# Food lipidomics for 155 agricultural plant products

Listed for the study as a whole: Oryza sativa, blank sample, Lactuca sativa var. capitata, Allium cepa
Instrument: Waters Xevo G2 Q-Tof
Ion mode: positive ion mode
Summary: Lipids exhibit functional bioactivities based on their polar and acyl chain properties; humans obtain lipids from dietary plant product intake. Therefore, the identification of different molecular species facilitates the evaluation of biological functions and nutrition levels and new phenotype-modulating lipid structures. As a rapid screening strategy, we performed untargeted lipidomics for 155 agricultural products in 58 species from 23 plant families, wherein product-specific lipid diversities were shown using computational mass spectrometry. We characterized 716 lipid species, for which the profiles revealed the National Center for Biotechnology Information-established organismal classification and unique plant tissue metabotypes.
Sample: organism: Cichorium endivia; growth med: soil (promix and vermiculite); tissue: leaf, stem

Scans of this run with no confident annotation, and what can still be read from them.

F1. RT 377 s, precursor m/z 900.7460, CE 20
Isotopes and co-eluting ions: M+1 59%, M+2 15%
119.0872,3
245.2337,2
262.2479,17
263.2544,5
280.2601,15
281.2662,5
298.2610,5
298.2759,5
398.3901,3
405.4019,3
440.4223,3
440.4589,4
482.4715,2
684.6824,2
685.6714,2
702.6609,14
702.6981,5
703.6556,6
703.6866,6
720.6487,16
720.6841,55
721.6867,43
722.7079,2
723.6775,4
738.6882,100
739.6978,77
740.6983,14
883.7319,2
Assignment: Likely the lipid HexCer 46:1;O4 (C52H101NO10, [M+H]+). A better scan would help confirm this. Estimated probability 0.85.
Peaks:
  298.2759: C18H36NO2+
  702.6609: C42H88NO6+
  702.6981: C50H88N+
  703.6556: C46H87O4+
  720.6487: C45H86NO5+
  720.6841: C46H90NO4+
  721.6867: C50H89O2+
  739.6978: C50H91O3+

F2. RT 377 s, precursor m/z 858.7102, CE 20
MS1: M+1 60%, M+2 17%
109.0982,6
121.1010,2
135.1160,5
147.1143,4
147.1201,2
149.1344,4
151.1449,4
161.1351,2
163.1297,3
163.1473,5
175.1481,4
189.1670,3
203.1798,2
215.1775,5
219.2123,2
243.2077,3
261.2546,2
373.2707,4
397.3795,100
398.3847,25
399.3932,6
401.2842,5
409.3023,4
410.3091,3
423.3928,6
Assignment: Tentatively Sitoindoside II, CCCCCCCCC=CCCCCCCCC(=O)OCC1OC(OC2CCC3(C)C(=CCC4C3CCC3(C)C(C(C)CCC(CC)C(C)C)CCC43)C2)C(O)C(O)C1O or a related isomer (C53H92O7, [M+NH4]+). Estimated probability 0.58.
Chance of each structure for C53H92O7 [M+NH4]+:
  Sitoindoside II, CCCCCCCCC=CCCCCCCCC(=O)OCC1OC(OC2CCC3(C)C(=CCC4C3CCC3(C)C(C(C)CCC(CC)C(C)C)CCC43)C2)C(O)C(O)C1O 0.32
  other 0.68
Peaks:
  135.1160: C10H15+
  163.1473: C12H19+
  215.1775: C16H23+
  397.3795: C29H49+
  401.2842: C29H37O+

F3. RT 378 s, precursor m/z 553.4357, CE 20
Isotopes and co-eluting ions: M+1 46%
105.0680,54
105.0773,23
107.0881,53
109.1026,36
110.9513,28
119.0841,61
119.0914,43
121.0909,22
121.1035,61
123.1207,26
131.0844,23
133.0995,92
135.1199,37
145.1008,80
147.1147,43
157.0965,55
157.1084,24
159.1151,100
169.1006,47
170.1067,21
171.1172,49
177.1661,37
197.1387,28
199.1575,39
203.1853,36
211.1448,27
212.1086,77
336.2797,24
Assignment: Ion formula probably C40H57O+. A better scan would help confirm this. Some main peaks are unassigned, so the spectrum may be mixed.

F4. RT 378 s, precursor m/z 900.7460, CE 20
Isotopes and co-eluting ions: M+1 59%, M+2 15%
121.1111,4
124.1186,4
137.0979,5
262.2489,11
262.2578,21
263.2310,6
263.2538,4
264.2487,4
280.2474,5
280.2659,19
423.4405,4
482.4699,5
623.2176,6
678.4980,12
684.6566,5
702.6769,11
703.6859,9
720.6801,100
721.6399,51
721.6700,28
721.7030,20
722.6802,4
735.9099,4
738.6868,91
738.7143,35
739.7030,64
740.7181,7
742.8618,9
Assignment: Tentatively the lipid HexCer 46:1;O4 (C52H101NO10, [M+H]+). Estimated probability 0.58.
Peaks:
  137.0979: C9H13O+
  280.2659: C18H34NO+
  482.4699: C34H60N+
  684.6566: C42H86NO5+
  702.6769: C46H88NO3+
  721.6399: C45H85O6+
  721.6700: C46H89O5+
  721.7030: C47H93O4+
  722.6802: C49H88NO2+
  738.7143: C50H92NO2+

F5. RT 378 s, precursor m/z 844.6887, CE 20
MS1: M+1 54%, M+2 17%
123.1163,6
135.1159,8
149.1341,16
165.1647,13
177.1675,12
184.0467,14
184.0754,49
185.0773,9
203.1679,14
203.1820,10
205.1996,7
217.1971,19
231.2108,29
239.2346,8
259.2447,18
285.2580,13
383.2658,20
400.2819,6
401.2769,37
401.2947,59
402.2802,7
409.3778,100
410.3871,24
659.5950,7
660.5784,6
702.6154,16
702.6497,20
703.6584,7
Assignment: Fragments with one fitting formula: 165.1647 C12H21+, 149.1341 C11H17+.

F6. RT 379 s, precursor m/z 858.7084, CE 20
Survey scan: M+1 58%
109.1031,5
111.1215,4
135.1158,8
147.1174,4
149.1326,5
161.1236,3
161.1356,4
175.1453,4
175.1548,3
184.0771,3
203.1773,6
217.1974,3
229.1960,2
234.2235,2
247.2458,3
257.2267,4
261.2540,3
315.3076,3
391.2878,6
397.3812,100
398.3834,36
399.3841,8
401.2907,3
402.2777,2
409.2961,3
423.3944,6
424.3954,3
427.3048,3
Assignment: Ion C53H96NO7+, likely [M+NH4]+ of C53H92O7; structure open. Likely class: Steroids and steroid derivatives. A better scan would help confirm this. Estimated probability 0.92.
Chance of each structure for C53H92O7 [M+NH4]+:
  Sitoindoside II, CCCCCCCCC=CCCCCCCCC(=O)OCC1OC(OC2CCC3(C)C(=CCC4C3CCC3(C)C(C(C)CCC(CC)C(C)C)CCC43)C2)C(O)C(O)C1O 0.30
  CCCCCCCCCC=CCCCCCCCC(=O)OCC1OC(OC2CCC3(C)C(=CCC4C3CCC3(C)C(C(C)CCC(C)C(C)C)CCC43)C2)C(O)C(O)C1O 0.11
  C=C(C)C(CC)CCC(C)C1CCC2C3CC=C4CC(OC5OC(COC(=O)CCCCCCCCCCCCCCCCC)C(O)C(O)C5O)CCC4(C)C3CCC12C 0.05
  CCCCCCCCCCCCCCCCCCC(=O)OCC1OC(OC2CCC3(C)C(=CCC4C3CCC3(C)C(C(C)C=CC(C)C(C)C)CCC43)C2)C(O)C(O)C1O 0.04
  other 0.50
Peaks:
  135.1158: C10H15+
  147.1174: C11H15+
  149.1326: C11H17+
  203.1773: C15H23+
  257.2267: C19H29+
  397.3812: C29H49+
  423.3944: C31H51+

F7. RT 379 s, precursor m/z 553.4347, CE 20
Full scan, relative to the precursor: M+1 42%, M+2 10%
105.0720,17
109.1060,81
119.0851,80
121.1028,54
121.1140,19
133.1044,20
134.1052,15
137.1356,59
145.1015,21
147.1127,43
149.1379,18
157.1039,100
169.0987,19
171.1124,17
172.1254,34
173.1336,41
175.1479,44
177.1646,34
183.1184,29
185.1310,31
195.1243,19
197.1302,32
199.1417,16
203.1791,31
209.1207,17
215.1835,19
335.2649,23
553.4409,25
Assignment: Ion formula probably C40H57O+. A better scan would help confirm this. Some main peaks are unassigned, so the spectrum may be mixed.

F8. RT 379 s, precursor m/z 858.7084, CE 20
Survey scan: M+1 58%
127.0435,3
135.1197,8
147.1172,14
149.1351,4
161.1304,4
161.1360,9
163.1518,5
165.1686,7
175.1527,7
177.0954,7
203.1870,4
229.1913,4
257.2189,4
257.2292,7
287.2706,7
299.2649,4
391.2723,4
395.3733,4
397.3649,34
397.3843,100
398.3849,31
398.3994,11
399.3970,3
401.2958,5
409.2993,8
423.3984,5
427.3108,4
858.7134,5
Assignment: Tentatively Sitoindoside II, CCCCCCCCC=CCCCCCCCC(=O)OCC1OC(OC2CCC3(C)C(=CCC4C3CCC3(C)C(C(C)CCC(CC)C(C)C)CCC43)C2)C(O)C(O)C1O or a related isomer (C53H92O7, [M+NH4]+). Estimated probability 0.58.
Chance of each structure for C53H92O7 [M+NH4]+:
  Sitoindoside II, CCCCCCCCC=CCCCCCCCC(=O)OCC1OC(OC2CCC3(C)C(=CCC4C3CCC3(C)C(C(C)CCC(CC)C(C)C)CCC43)C2)C(O)C(O)C1O 0.32
  other 0.68
Peaks:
  147.1172: C11H15+
  257.2292: C19H29+
  287.2706: C21H35+
  397.3649: C25H49O3+
  397.3843: C29H49+
  398.3994: C25H52NO2+
  423.3984: C31H51+
  858.7134: precursor
